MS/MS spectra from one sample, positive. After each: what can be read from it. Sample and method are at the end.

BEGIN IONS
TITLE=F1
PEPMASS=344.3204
194.9100 2
212.2068 3
240.2355 2
268.2650 100 C17H34NO+ loss of C3H8O2
269.2691 20
270.2729 3
279.8880 4
283.2660 3
290.9030 3
326.1763 2
327.2717 3
342.3476 2
344.3155 34 C20H42NO3+ precursor
END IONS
C20H42NO3+; most likely C20H41NO3 as [M+H]+. No structure assigned. A better scan would help confirm this. Eluted at 6.5 min.

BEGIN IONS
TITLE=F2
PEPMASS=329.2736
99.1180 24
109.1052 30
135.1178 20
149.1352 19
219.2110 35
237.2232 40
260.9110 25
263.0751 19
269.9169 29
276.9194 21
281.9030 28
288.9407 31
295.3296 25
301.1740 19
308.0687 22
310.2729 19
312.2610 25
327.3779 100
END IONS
Formula: undetermined. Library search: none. Eluted at 6.7 min.

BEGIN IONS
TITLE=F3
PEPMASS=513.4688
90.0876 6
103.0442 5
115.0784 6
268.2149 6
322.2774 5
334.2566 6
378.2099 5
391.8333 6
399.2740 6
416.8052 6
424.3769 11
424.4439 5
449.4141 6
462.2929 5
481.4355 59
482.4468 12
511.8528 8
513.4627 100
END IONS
Ranked ion formulas (unconfirmed): C35H61O2+ (score 0.18, explains 29%). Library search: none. Eluted at 6.8 min.

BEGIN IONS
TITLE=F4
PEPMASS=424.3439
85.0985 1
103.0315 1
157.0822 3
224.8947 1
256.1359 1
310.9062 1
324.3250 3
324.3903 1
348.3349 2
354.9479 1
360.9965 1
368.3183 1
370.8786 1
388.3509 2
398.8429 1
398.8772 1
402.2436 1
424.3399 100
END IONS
Tentative composition C23H47NNaO4+. Another ion of the same compound would help confirm this. Eluted at 6.8 min.

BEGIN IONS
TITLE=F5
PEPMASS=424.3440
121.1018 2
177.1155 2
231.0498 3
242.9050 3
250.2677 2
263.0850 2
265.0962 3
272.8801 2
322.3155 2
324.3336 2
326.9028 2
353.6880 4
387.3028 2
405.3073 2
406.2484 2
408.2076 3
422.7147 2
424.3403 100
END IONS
Tentative composition C23H47NNaO4+. Another ion of the same compound would help confirm this. Eluted at 6.9 min.

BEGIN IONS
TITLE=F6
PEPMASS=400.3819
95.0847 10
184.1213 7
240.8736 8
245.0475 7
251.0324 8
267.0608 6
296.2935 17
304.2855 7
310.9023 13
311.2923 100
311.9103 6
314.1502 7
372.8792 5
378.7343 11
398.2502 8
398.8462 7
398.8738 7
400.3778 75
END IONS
Ranked ion formulas (unconfirmed): C24H50NO3+ (score 0.15, explains 32%). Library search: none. Eluted at 6.9 min.

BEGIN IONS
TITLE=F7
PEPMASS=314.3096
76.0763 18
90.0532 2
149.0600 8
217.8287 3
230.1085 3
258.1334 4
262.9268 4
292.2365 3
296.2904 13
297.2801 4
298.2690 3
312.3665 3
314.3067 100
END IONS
Ion formula C19H40NO2+; adduct and structure open. A better scan would help confirm this. Eluted at 7.0 min.

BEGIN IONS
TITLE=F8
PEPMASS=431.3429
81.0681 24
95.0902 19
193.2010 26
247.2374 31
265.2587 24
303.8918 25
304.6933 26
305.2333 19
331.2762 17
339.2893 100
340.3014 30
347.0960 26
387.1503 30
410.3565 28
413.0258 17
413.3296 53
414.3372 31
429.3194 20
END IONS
Precursor loses H2O to 413.3296. Ranked ion formulas (unconfirmed): C25H43N4O2+ (score 0.11, explains 50%). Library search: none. Eluted at 7.1 min.

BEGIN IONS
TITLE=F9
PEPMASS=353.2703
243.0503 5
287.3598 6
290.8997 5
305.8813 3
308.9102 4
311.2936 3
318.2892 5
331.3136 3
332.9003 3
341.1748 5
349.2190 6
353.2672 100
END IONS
Ion formula C19H38NaO4+; adduct and structure open. Another ion of the same compound would help confirm this. Eluted at 7.1 min.

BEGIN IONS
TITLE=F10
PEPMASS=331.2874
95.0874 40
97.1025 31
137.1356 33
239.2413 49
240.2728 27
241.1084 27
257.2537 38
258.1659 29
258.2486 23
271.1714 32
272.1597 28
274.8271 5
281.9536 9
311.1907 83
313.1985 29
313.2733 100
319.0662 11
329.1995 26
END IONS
Tentative composition C19H39O4+. Much of the strong signal is not assigned to this ion. Eluted at 7.1 min.

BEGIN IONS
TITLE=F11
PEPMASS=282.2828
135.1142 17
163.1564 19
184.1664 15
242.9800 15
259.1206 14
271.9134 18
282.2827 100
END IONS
Tentative composition C18H36NO+. A better scan would help confirm this. Eluted at 7.3 min.

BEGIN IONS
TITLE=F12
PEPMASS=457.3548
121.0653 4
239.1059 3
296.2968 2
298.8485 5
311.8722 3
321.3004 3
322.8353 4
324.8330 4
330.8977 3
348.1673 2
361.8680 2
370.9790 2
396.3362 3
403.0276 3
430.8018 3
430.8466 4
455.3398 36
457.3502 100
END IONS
Tentative composition C26H49O6+. A better scan would help confirm this. Eluted at 7.3 min.

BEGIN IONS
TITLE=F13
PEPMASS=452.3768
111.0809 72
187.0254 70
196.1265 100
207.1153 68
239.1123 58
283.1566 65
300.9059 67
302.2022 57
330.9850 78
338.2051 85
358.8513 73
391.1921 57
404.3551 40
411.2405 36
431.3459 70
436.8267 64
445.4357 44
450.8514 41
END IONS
Tentative composition C25H51NNaO4+. Another ion of the same compound would help confirm this. Eluted at 7.4 min.

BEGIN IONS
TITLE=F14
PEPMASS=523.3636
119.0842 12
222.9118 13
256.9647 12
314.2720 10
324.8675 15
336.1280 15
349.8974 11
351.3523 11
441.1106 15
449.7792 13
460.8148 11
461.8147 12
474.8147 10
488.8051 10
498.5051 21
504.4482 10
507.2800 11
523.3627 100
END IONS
Ion formula C28H52NaO7+; adduct and structure open. Another ion of the same compound would help confirm this. Much of the strong signal is not assigned to this ion. Eluted at 7.8 min.

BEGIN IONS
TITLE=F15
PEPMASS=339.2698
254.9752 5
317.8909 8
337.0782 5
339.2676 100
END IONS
Tentative composition C22H36NaO+. Another ion of the same compound would help confirm this. Eluted at 8.2 min.

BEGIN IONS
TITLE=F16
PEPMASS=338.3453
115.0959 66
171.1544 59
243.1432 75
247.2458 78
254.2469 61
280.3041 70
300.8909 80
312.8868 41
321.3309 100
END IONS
Tentative composition C22H44NO+. A better scan would help confirm this. Eluted at 8.4 min.

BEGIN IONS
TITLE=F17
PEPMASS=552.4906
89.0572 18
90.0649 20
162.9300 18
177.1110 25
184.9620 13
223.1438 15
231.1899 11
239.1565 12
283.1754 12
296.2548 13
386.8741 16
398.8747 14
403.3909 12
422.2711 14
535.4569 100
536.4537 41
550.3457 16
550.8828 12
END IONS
Ion formula C30H66NO7+; adduct and structure open. A better scan would help confirm this. Eluted at 8.6 min.

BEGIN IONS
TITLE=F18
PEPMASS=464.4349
89.0631 13
133.0857 6
162.9097 6
195.1238 15 C8H19O5+
282.8422 8
297.3181 7
325.1657 7
329.1328 8
344.8144 4
358.7587 8
362.0423 8
401.8015 5
447.4070 100 C26H55O5+ loss of NH3
448.4050 25 C25H54NO5+ loss of CH4
449.4154 13
464.4371 2
END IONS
Tentative composition C26H58NO5+. A better scan would help confirm this. Eluted at 8.6 min.

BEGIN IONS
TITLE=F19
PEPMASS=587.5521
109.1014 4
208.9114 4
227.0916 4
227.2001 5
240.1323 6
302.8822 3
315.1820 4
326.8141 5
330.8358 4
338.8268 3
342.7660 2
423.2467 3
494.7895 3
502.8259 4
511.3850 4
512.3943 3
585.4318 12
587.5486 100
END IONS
Ion formula C36H72N2NaO2+; adduct and structure open. Another ion of the same compound would help confirm this. Eluted at 8.6 min.

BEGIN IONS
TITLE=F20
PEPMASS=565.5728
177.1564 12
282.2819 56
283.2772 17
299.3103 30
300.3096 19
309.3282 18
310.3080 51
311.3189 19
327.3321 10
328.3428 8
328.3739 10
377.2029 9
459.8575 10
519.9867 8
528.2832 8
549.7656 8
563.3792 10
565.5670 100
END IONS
Ion formula C36H73N2O2+; adduct and structure open. A better scan would help confirm this. Eluted at 8.6 min.

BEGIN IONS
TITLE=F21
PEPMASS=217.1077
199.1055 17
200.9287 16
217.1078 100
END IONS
Likely inorganic or metal-containing ion. A better scan would help confirm this. Eluted at 8.7 min.

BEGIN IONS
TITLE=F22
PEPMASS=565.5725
281.2986 17 C18H37N2+
282.2780 90 C18H36NO+
283.2800 48
299.3102 16
309.3214 11
310.3105 100 C20H40NO+
311.3126 30
326.2952 11
327.3383 18 C20H43N2O+
327.8789 9
328.3425 9
430.9214 8
446.7135 9
485.3655 10
498.7948 9
499.0317 13
562.3984 9
565.5652 81 C36H73N2O2+ precursor
END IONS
Tentatively N-[2-(hexadecanoylamino)ethyl]octadecanamide, CCCCCCCCCCCCCCCCCC(=O)NCCNC(=O)CCCCCCCCCCCCCCC or a related isomer (C36H72N2O2, [M+H]+). A better scan would help confirm this. Eluted at 8.7 min.
Chance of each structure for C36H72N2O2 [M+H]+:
  N-[2-(hexadecanoylamino)ethyl]octadecanamide, CCCCCCCCCCCCCCCCCC(=O)NCCNC(=O)CCCCCCCCCCCCCCC, p=0.64
  other, p=0.36

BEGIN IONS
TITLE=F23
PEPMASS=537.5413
179.9657 4
190.9149 5
253.0476 6
281.2998 25
282.2793 100 C18H36NO+
283.2824 11
299.3053 27 C18H39N2O+
300.3052 4
331.8520 4
381.3336 4
389.3485 4
400.8238 5
443.7155 4
461.7069 4
492.6831 4
496.0317 4
496.8785 6
499.2668 7
END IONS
Tentatively N-[2-(hexadecanoylamino)ethyl]hexadecanamide, CCCCCCCCCCCCCCCC(=O)NCCNC(=O)CCCCCCCCCCCCCCC or a related isomer (C34H68N2O2, [M+H]+). Likely class: Fatty Acyls. Eluted at 8.8 min.
Chance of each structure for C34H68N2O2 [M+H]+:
  N-[2-(hexadecanoylamino)ethyl]hexadecanamide, CCCCCCCCCCCCCCCC(=O)NCCNC(=O)CCCCCCCCCCCCCCC, p=0.69
  other, p=0.31

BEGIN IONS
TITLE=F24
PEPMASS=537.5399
281.2961 42 C18H37N2+
282.2794 100 C18H36NO+
283.2834 54
284.2772 5
299.3044 17 C18H39N2O+
300.3216 14
369.1862 5
397.2180 4
464.7548 7
472.8463 4
478.9108 3
490.7852 7
491.7314 5
520.5190 4
532.6564 5
534.3373 7
535.4077 5
537.5361 93 C34H69N2O2+ precursor
END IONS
Tentatively N-[2-(hexadecanoylamino)ethyl]hexadecanamide, CCCCCCCCCCCCCCCC(=O)NCCNC(=O)CCCCCCCCCCCCCCC or a related isomer (C34H68N2O2, [M+H]+). A better scan would help confirm this. Eluted at 8.8 min.
Chance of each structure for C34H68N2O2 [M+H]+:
  N-[2-(hexadecanoylamino)ethyl]hexadecanamide, CCCCCCCCCCCCCCCC(=O)NCCNC(=O)CCCCCCCCCCCCCCC, p=0.56
  2-hexyl-N-[2-(2-hexyldecanoylamino)ethyl]decanamide, CCCCCCCCC(CCCCCC)C(=O)NCCNC(=O)C(CCCCCC)CCCCCCCC, p=0.03
  other, p=0.41

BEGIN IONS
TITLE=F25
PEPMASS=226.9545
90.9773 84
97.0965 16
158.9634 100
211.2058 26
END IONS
Probably not a sample metabolite as such: salt cluster ion, C3HO4F3Na3+. A better scan would help confirm this. Eluted at 9.2 min.

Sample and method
Species: Homo sapiens
Instrument: maXis
Sample: clinical group: healthy; extract: ethanol-water 1:1; material: facial skin swab; method: C18 reverse phase, ESI positive, maXis
Title: Shiseido skin samples
